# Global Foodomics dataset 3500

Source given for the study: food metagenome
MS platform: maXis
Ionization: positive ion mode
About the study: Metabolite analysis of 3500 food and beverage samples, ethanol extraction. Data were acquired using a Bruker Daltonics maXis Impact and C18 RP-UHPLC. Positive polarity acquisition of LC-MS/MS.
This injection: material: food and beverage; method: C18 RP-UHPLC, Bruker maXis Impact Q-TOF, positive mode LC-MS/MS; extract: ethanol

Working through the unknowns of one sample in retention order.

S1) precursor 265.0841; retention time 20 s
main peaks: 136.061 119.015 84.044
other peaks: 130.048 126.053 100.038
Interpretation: [M+H]+ of C9H16N2O5S; best candidate, uncertain: Glutamyl-S-methylcysteine, CSCC(NC(=O)CCC(N)C(=O)O)C(=O)O. Likely class: Carboxylic acids and derivatives.
Candidates for C9H16N2O5S [M+H]+, with the chance of each: Glutamyl-S-methylcysteine, CSCC(NC(=O)CCC(N)C(=O)O)C(=O)O, p=68%; other, p=32%
Peaks: 84.044: C4H6NO+; 100.038: C4H6NO2+; 119.015: C4H7O2S+; 126.053: C6H8NO2+; 130.048: C5H8NO3+; 136.061: C4H10NO4+

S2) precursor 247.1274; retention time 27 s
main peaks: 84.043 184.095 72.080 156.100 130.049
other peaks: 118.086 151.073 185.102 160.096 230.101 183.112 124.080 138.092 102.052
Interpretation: [M+H]+ of C10H18N2O5; best candidate, uncertain: gamma-glutamylvaline, CC(C)C(NC(=O)CCC(N)C(=O)O)C(=O)O.
Candidates for C10H18N2O5 [M+H]+, with the chance of each: gamma-glutamylvaline, CC(C)C(NC(=O)CCC(N)C(=O)O)C(=O)O, p=55%; 2-amino-5-[[(1S)-1-carboxybutyl]amino]-5-oxopentanoic acid, CCCC(NC(=O)CCC(N)C(=O)O)C(=O)O, p=4%; H-glu-val-oh, CC(C)C(NC(=O)C(N)CCC(=O)O)C(=O)O, p=3%; other, p=38%
Peaks: 72.080: C4H10N+; 84.043: C4H6NO+; 102.052: C4H8NO2+; 118.086: C5H12NO2+; 130.049: C5H8NO3+; 138.092: C8H12NO+; 151.073: C9H11O2+ (CH8N2O3 lost); 156.100: C8H14NO2+ (C2H5NO3 lost); 160.096: C7H14NO3+ (C3H5NO2 lost); 183.112: C9H15N2O2+ (CH2O2 + H2O lost); 184.095: C9H14NO3+ (CH5NO2 lost); 230.101: C10H16NO5+ (NH3 lost)

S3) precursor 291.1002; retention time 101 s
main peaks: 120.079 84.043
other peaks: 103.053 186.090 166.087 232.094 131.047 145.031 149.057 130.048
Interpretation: [M+H]+ of C11H18N2O5S; best candidate, uncertain: CC=CSCC(NC(=O)CCC(N)C(=O)O)C(=O)O. A better scan would help confirm this.
Candidates for C11H18N2O5S [M+H]+, with the chance of each: CC=CSCC(NC(=O)CCC(N)C(=O)O)C(=O)O, p=54%; other, p=46%
Peaks: 84.043: C4H6NO+; 103.053: C8H7+; 120.079: C8H10N+; 131.047: C9H7O+; 145.031: C6H9O2S+; 166.087: C6H16NO2S+

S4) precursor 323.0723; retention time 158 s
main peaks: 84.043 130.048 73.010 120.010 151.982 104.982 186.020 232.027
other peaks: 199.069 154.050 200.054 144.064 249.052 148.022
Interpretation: [M+H]+ of C11H18N2O5S2; best candidate, uncertain: gamma-glutamyl-S-allylmercaptocysteine, C=CCSSCC(NC(=O)CCC(N)C(=O)O)C(=O)O.
Candidates for C11H18N2O5S2 [M+H]+, with the chance of each: gamma-glutamyl-S-allylmercaptocysteine, C=CCSSCC(NC(=O)CCC(N)C(=O)O)C(=O)O, p=68%; other, p=32%
Peaks: 73.010: C3H5S+; 84.043: C4H6NO+; 120.010: C3H6NO2S+; 130.048: C5H8NO3+; 144.064: C6H10NO3+; 151.982: C3H6NO2S2+; 186.020: C7H8NO3S+; 199.069: C8H11N2O4+; 249.052: C8H13N2O5S+ (C3H6S lost)

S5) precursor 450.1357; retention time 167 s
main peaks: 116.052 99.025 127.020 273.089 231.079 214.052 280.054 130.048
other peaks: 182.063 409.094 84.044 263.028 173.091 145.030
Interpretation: [M+H]+ of C17H27N3O7S2; a weak lead is CC=CSCC(NC(=O)CCC(N)C(=O)O)C(=O)NC(CS(=O)C=CC)C(=O)O or something close to it. Likely class: Carboxylic acids and derivatives.
Peaks: 84.044: C4H6NO+; 99.025: C5H7S+; 116.052: C5H10NS+; 127.020: C6H7OS+; 130.048: C5H8NO3+; 145.030: C6H9O2S+; 173.091: C7H13N2O3+; 263.028: C8H11N2O6S+; 280.054: C8H14N3O6S+

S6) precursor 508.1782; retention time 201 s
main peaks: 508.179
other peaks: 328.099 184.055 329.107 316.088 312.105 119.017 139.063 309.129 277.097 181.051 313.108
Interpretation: Tentative formulas, best first: C28H30NO6S+ 0.17.

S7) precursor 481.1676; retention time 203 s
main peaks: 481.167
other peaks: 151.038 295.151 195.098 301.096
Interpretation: Ion C23H29O11+, likely [M+H]+ of C23H28O11; structure open. A better scan would help confirm this.
Peaks: 151.038: C8H7O3+; 195.098: C11H15O3+; 295.151: C16H23O5+; 481.167: C23H29O11+ (precursor)

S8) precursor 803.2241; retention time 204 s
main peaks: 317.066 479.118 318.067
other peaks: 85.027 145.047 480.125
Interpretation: [M+H]+ of C34H42O22; a weak lead is Isorhamnetin 3-gentiobioside-7-glucoside, COc1cc(-c2oc3cc(OC4OC(CO)C(O)C(O)C4O)cc(O)c3c(=O)c2OC2OC(COC3OC(CO)C(O)C(O)C3O)C(O)C(O)C2O)ccc1O or something close to it. Likely class: Flavonoids.
Candidates for C34H42O22 [M+H]+, with the chance of each: COc1cc(-c2oc3cc(OC4OC(COC5OC(CO)C(O)C(O)C5O)C(O)C(O)C4O)cc(O)c3c(=O)c2OC2OC(CO)C(O)C(O)C2O)ccc1O, p=21%; Brassicoside, COc1cc(-c2oc3cc(OC4OC(CO)C(O)C(O)C4O)cc(O)c3c(=O)c2OC2OC(CO)C(O)C(O)C2OC2OC(CO)C(O)C(O)C2O)ccc1O, p=5%; COc1cc(-c2oc3cc(OC4OC(CO)C(O)C(O)C4OC4OC(CO)C(O)C(O)C4O)cc(O)c3c(=O)c2OC2OC(CO)C(O)C(O)C2O)ccc1O (in silico), p=5%; Isorhamnetin 3-gentiobioside-7-glucoside, COc1cc(-c2oc3cc(OC4OC(CO)C(O)C(O)C4O)cc(O)c3c(=O)c2OC2OC(COC3OC(CO)C(O)C(O)C3O)C(O)C(O)C2O)ccc1O, p=4%; other, p=65%
Peaks: 85.027: C4H5O2+; 145.047: C6H9O4+

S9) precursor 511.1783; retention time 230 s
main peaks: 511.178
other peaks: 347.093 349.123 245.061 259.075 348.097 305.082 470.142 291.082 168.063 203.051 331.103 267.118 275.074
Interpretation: Ion C22H32NaO12+, likely [M+Na]+ of C22H32O12; structure open.
Candidates for C22H32O12 [M+Na]+, with the chance of each: Eugenol gentiobioside, C=CCc1ccc(OC2OC(COC3OC(CO)C(O)C(O)C3O)C(O)C(O)C2O)c(OC)c1, p=22%; other, p=78%
Peaks: 349.123: C16H22NaO7+; 511.178: C22H32NaO12+ (precursor)

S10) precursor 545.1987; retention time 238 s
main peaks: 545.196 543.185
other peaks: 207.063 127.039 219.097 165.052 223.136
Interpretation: Tentative composition C26H34NaO11+. A better scan would help confirm this.

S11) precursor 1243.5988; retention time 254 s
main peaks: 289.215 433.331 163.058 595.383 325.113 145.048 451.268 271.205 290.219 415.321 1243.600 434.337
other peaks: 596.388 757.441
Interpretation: [M+H]+ of C57H94O29; a weak lead is CC1CCC2(OC1)OC1CC3C4CCC5CC(OC6OC(CO)C(O)C(OC7OC(CO)C(OC8OC(CO)C(O)C(OC9OC(CO)C(O)C(O)C9O)C8OC8OC(CO)C(O)C(O)C8O)C(O)C7O)C6O)C(O)CC5(C)C4CCC3(C)C1C2C or something close to it.
Peaks: 145.048: C6H9O4+; 163.058: C6H11O5+; 271.205: C19H27O+; 289.215: C19H29O2+; 325.113: C12H21O10+; 415.321: C27H43O3+; 433.331: C27H45O4+; 451.268: C25H39O7+; 757.441: C43H65O11+

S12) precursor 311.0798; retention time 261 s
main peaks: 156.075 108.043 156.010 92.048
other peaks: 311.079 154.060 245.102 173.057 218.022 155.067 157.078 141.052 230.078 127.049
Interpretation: [M+H]+ of C12H14N4O4S, probably Sulfadimethoxine, COc1cc(NS(=O)(=O)c2ccc(N)cc2)nc(OC)n1.
Candidates for C12H14N4O4S [M+H]+, with the chance of each: Sulfadimethoxine, COc1cc(NS(=O)(=O)c2ccc(N)cc2)nc(OC)n1, p=79%; sulphamoprine, COc1cc(OC)nc(NS(=O)(=O)c2ccc(N)cc2)n1, p=9%; Sulfadoxine, COc1ncnc(NS(=O)(=O)c2ccc(N)cc2)c1OC, p=5%; other, p=7%
Peaks: 92.048: C6H6N+ (piece *c1ccc(N)cc1); 108.043: C6H6NO+; 141.052: C7H9O3+; 154.060: C6H8N3O2+ (piece *Nc1cc(OC)nc(OC)n1); 156.010: C6H6NO2S+ (piece *S(=O)(=O)c1ccc(N)cc1); 156.075: C6H10N3O2+ (piece *Nc1cc(OC)nc(OC)n1); 218.022: C6H8N3O4S+ (piece *S(=O)(=O)Nc1cc(OC)nc(OC)n1); 245.102: C12H13N4O2+ (H2O2S lost); 311.079: C12H15N4O4S+ (precursor)

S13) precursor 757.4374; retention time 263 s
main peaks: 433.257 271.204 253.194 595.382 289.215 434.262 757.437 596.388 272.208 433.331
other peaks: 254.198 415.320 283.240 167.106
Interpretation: Ion C39H65O14+, likely [M+H]+ of C39H64O14; structure open.
Peaks: 167.106: C10H15O2+; 253.194: C19H25+; 271.204: C19H27O+; 283.240: C21H31+; 289.215: C19H29O2+; 415.320: C27H43O3+; 433.257: C25H37O6+; 433.331: C27H45O4+; 595.382: C33H55O9+; 757.437: C39H65O14+ (precursor)

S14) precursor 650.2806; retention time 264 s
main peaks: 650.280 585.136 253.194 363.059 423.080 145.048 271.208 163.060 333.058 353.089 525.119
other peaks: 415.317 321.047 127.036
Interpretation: Unknown.

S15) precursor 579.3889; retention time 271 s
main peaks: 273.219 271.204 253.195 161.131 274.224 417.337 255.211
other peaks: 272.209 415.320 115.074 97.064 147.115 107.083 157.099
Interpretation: Ion C33H55O8+, likely [M+H]+ of C33H54O8; structure open.
Candidates for C33H54O8 [M+H]+, with the chance of each: CC1CCC2(OC1)OC1CC3C4CC(OC5OC(C)C(O)C(O)C5O)C5CC(O)CCC5(C)C4CCC3(C)C1C2C, p=4%; Brisbagenin fucoside, CC1CCC2(OC1)OC1CC3C4CCC5CC(O)CC(OC6OC(C)C(O)C(O)C6O)C5(C)C4CCC3(C)C1C2C, p=3%; CC1=C(CCC(C)COC(OC=CO)C(O)C(O)CO)OC2CC3C4CCC5CC(O)CCC5(C)C4CCC3(C)C12, p=3%; other, p=90%
Peaks: 97.064: C6H9O+; 107.083: C8H11+; 115.074: C6H11O2+; 147.115: C11H15+; 157.099: C12H13+; 161.131: C12H17+; 253.195: C19H25+; 255.211: C19H27+; 271.204: C19H27O+; 273.219: C19H29O+; 415.320: C27H43O3+

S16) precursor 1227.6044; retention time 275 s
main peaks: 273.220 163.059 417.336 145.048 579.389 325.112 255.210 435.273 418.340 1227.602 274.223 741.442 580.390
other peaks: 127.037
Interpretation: [M+H-H2O]+ of C57H96O29; a weak lead is CC(CCC1(O)OC2CC3C4CCC5CC(OC6OC(CO)C(OC7OC(CO)C(O)C(OC8OC(CO)C(O)C(O)C8O)C7OC7OC(CO)C(O)C(O)C7O)C(O)C6O)CCC5(C)C4CCC3(C)C2C1C)COC1OC(CO)C(O)C(O)C1O or something close to it.
Peaks: 127.037: C6H7O3+; 145.048: C6H9O4+; 163.059: C6H11O5+; 255.210: C19H27+; 273.220: C19H29O+; 325.112: C12H21O10+; 417.336: C27H45O3+; 435.273: C25H39O6+; 1227.602: C57H95O28+ (precursor)

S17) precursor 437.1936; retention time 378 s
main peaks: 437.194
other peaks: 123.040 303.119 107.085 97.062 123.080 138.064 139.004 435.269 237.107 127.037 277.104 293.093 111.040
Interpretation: Tentative composition C24H30NaO6+. A better scan would help confirm this.
Peaks: 97.062: C4H10NaO+; 107.085: C8H11+; 111.040: C4H8NaO2+; 123.080: C8H11O+; 437.194: C24H30NaO6+ (precursor)

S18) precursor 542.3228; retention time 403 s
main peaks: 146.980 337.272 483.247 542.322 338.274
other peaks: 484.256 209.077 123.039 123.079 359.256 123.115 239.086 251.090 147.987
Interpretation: Ion C26H50NNaO7P+, likely [M+Na]+ of C26H50NO7P; structure open.
Peaks: 146.980: C2H5NaO4P+; 337.272: C21H37O3+; 483.247: C23H41NaO7P+ (C3H9N lost); 542.322: C26H50NNaO7P+ (precursor)

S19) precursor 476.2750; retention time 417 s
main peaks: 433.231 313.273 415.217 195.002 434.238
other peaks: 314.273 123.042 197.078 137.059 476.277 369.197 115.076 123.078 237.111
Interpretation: Probably LPE 16:0, C21H44NO7P, as [M+Na]+.
Peaks: 115.076: C6H11O2+; 137.059: C8H9O2+; 237.111: C13H17O4+; 313.273: C19H37O3+; 369.197: C16H34O7P+; 415.217: C19H37NaO6P+ (C2H7NO lost); 433.231: C19H39NaO7P+ (C2H5N lost)

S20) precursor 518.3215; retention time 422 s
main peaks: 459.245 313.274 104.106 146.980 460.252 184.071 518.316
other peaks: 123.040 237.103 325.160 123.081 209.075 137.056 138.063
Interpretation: Tentatively the lipid LPC 16:0 (C24H50NO7P, [M+Na]+).
Peaks: 104.106: C5H14NO+; 137.056: C6H10NaO2+; 146.980: C2H5NaO4P+; 459.245: C21H41NaO7P+ (C3H9N lost); 518.316: C24H50NNaO7P+ (precursor)

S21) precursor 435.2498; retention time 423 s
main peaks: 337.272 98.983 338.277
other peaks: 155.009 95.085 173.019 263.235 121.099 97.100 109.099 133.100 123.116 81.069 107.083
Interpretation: Tentatively the lipid LPA 18:2 (C21H39O7P, [M+H]+).
Peaks: 81.069: C6H9+; 95.085: C7H11+; 97.100: C7H13+; 98.983: H4O4P+; 107.083: C8H11+; 109.099: C8H13+; 121.099: C9H13+; 123.116: C9H15+; 133.100: C10H13+; 155.009: C3H8O5P+; 173.019: C3H10O6P+; 263.235: C18H31O+; 337.272: C21H37O3+ (H3PO4 lost)

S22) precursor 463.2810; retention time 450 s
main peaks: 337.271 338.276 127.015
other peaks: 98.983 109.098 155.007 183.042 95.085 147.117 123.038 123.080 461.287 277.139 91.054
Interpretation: [M+H]+ of C23H43O7P; a weak lead is CCCCCC=CCC=CCCCCCCCC(=O)OCC(O)COP(=O)(O)OCC or something close to it. Likely class: Glycerophospholipids.
Candidates for C23H43O7P [M+H]+, with the chance of each: CCCCCC=CCC=CCCCCCCCC(=O)OCC(O)COP(=O)(O)OCC, p=41%; CCCCCC=CCC=CCCCCCCCC(=O)OC(CO)COP(=O)(O)OCC (in silico), p=5%; other, p=54%
Peaks: 91.054: C7H7+; 95.085: C7H11+; 98.983: H4O4P+; 109.098: C8H13+; 123.080: C8H11O+; 127.015: C2H8O4P+; 155.007: C3H8O5P+; 337.271: C21H37O3+

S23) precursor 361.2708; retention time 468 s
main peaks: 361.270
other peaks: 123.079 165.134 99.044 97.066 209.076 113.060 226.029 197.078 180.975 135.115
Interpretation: Tentative composition C23H37O3+. Possibly formed in the source.
Peaks: 97.066: C6H9O+; 99.044: C5H7O2+; 113.060: C6H9O2+; 123.079: C8H11O+; 135.115: C10H15+; 361.270: C23H37O3+ (precursor)

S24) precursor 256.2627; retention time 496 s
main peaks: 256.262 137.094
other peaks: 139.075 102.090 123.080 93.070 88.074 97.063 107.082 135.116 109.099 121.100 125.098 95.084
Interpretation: The ion is C16H34NO+.

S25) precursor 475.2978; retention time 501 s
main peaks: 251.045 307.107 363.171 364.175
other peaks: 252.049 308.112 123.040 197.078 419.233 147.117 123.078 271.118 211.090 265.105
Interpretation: Ion C28H44O4P+, likely [M+H]+ of C28H43O4P; structure open. Likely class: Organic phosphoric acids and derivatives.
Candidates for C28H43O4P [M+H]+, with the chance of each: bis(2,4-ditert-butylphenyl) hydrogen phosphate, CC(C)(C)c1ccc(OP(=O)(O)Oc2ccc(C(C)(C)C)cc2C(C)(C)C)c(C(C)(C)C)c1, p=30%; bis(2,6-ditert-butylphenyl) hydrogen phosphate, CC(C)(C)c1cccc(C(C)(C)C)c1OP(=O)(O)Oc1c(C(C)(C)C)cccc1C(C)(C)C, p=7%; CC(C)(C)CC(C)(C)c1ccc(OP(=O)(O)Oc2ccc(C(C)(C)CC(C)(C)C)cc2)cc1, p=4%; bis(3,5-ditert-butylphenyl) hydrogen phosphate, CC(C)(C)c1cc(OP(=O)(O)Oc2cc(C(C)(C)C)cc(C(C)(C)C)c2)cc(C(C)(C)C)c1, p=3%; other, p=56%
Peaks: 123.078: C8H11O+; 147.117: C11H15+; 307.107: C16H20O4P+; 363.171: C20H28O4P+; 419.233: C24H36O4P+ (C4H8 lost)

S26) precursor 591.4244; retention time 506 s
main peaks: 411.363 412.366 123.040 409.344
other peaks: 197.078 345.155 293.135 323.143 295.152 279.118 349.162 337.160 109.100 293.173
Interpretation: Tentative composition C35H59O7+.
Peaks: 109.100: C8H13+; 197.078: C10H13O4+; 279.118: C15H19O5+; 293.135: C16H21O5+; 293.173: C17H25O4+; 295.152: C16H23O5+; 337.160: C18H25O6+; 349.162: C19H25O6+; 409.344: C29H45O+; 411.363: C29H47O+

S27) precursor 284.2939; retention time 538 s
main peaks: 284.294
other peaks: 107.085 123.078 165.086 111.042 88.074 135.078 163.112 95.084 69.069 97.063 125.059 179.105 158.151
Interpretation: Ion C18H38NO+, likely [M+H]+ of C18H37NO; structure open.

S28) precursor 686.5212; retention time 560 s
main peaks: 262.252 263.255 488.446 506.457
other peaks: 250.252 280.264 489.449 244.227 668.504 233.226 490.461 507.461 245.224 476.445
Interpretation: Tentatively the lipid HexCer 32:2;O3 (C38H71NO9, [M+H]+).
Peaks: 233.226: C17H29+; 244.227: C14H30NO2+; 245.224: C18H29+; 250.252: C17H32N+; 262.252: C18H32N+; 280.264: C18H34NO+; 476.445: C31H58NO2+; 488.446: C32H58NO2+; 490.461: C32H60NO2+; 506.457: C32H60NO3+; 668.504: C38H70NO8+ (H2O lost)

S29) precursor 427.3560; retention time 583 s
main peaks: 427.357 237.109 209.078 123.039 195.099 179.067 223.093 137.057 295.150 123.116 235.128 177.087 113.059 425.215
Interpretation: The ion is C29H47O2+. A better scan would help confirm this. Much of the strong signal is not assigned to this ion.
